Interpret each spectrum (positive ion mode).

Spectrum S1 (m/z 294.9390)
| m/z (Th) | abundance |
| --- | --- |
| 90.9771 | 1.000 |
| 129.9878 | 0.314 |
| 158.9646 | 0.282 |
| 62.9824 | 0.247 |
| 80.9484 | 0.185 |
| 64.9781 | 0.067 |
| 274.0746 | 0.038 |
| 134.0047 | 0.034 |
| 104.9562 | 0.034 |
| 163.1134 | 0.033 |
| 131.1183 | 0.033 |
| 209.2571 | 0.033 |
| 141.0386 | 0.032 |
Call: Likely inorganic or metal-containing ion. (p = 0.80). It comes off at 728 s.

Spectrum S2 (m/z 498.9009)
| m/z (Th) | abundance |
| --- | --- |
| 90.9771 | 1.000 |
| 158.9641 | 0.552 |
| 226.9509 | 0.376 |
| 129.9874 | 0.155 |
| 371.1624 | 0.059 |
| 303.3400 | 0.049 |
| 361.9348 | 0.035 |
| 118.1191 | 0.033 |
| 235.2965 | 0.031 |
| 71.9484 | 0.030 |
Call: Probably not a sample metabolite as such: salt cluster ion, C7H3O10F6Na6+. (p = 0.96). It comes off at 730 s.

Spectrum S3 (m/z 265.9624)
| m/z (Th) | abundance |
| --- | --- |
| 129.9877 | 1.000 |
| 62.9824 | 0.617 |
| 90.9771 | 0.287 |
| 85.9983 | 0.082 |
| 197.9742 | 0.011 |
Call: Likely inorganic or metal-containing ion. (p = 0.80). It comes off at 731 s.

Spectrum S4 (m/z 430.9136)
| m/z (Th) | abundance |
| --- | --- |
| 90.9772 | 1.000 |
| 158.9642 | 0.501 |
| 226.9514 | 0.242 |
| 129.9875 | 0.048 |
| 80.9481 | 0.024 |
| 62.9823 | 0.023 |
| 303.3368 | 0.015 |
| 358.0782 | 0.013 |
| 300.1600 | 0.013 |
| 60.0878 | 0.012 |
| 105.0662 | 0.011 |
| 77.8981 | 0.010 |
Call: Probably not a sample metabolite as such: salt cluster ion, C6H6O12Na7+. (p = 0.84). It comes off at 731 s.

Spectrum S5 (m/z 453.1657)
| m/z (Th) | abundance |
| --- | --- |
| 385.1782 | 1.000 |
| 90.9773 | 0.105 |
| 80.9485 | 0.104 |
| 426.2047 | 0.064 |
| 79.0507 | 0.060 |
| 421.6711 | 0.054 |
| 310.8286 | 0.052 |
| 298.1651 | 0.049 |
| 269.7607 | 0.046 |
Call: Tentative formulas, best first: C24H25N2O7+ (41% of fragment height). It comes off at 731 s.

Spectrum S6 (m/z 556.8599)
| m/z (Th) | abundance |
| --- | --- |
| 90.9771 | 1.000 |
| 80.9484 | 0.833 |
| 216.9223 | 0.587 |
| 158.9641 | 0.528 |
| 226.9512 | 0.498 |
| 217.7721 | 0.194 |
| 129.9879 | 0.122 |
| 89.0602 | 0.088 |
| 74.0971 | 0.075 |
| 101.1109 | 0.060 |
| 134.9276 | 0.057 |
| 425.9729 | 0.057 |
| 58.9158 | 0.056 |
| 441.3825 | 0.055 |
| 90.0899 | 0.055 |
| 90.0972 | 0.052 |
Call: Likely inorganic or metal-containing ion. (p = 0.80). It comes off at 733 s.

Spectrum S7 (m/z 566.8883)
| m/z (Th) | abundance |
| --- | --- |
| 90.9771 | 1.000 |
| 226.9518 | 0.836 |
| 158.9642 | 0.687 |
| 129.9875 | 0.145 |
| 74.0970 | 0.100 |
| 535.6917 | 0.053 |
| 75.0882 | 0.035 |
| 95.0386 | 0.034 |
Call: Likely inorganic or metal-containing ion. (p = 0.80). It comes off at 734 s.

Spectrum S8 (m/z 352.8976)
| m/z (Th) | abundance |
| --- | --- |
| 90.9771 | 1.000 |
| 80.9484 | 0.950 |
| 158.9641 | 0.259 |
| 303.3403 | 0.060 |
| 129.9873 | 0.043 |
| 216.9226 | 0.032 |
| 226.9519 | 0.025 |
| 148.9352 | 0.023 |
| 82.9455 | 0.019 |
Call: Likely inorganic or metal-containing ion. (p = 0.80). It comes off at 736 s.

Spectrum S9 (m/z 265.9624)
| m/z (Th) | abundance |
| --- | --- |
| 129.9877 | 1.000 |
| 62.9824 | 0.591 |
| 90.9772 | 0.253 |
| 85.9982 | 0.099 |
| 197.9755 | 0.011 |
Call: Likely inorganic or metal-containing ion. (p = 0.80). It comes off at 736 s.

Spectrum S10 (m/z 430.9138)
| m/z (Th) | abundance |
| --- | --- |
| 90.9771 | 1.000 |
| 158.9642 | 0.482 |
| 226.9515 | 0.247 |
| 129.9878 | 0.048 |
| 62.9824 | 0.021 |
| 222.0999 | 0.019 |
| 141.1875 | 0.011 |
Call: Probably not a sample metabolite as such: salt cluster ion, C6H6O12Na7+. (p = 0.84). It comes off at 737 s.

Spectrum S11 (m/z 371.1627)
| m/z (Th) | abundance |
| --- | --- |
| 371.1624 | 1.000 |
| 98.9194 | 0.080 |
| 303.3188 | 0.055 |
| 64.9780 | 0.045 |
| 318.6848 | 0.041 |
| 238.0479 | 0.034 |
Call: Likely siloxane background ion. This scan alone may not settle the call. (p = 0.93). It comes off at 737 s.

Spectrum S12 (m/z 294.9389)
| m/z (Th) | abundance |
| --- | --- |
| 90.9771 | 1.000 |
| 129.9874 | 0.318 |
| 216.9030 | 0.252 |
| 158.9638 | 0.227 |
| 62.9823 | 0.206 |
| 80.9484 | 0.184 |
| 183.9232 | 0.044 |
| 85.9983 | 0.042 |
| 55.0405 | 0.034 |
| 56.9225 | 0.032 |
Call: Likely inorganic or metal-containing ion. (p = 0.80). It comes off at 738 s.

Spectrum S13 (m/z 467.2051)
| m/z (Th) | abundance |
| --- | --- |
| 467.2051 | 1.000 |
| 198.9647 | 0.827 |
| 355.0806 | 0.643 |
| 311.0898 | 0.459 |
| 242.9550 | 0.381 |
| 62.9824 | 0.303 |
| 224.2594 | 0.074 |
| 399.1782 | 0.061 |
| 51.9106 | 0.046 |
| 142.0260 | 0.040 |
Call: Tentative formulas, best first: C20H36O10P+ (77% of fragment height). It comes off at 739 s.

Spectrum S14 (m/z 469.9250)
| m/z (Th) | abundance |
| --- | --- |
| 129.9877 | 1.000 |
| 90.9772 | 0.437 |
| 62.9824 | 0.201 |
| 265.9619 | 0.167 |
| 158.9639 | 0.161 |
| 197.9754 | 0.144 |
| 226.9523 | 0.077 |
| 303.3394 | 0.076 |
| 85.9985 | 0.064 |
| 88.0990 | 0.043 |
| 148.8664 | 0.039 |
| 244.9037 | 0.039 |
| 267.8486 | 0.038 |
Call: Likely inorganic or metal-containing ion. (p = 0.80). It comes off at 740 s.

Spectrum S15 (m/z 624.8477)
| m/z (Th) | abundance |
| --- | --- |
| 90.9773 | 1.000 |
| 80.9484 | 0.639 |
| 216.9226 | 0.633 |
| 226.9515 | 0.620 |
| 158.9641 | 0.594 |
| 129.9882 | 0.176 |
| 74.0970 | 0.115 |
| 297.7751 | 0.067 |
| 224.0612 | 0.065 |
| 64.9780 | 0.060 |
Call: Likely inorganic or metal-containing ion. (p = 0.80). It comes off at 740 s.

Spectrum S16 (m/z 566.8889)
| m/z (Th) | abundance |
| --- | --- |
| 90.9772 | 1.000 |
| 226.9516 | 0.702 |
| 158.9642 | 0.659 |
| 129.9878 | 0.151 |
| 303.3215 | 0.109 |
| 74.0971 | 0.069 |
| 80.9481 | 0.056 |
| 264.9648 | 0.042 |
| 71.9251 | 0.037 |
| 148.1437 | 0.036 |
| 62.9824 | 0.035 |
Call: Likely inorganic or metal-containing ion. (p = 0.80). It comes off at 741 s.

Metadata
MS platform: Q Exactive HF
Preparation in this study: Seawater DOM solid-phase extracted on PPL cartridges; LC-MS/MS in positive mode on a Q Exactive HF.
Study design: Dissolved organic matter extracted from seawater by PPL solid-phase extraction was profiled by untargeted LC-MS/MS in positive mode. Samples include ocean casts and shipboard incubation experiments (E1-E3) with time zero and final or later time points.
This injection: method: LC-MS/MS positive mode, Q Exactive HF; run type: pooled QC
Title: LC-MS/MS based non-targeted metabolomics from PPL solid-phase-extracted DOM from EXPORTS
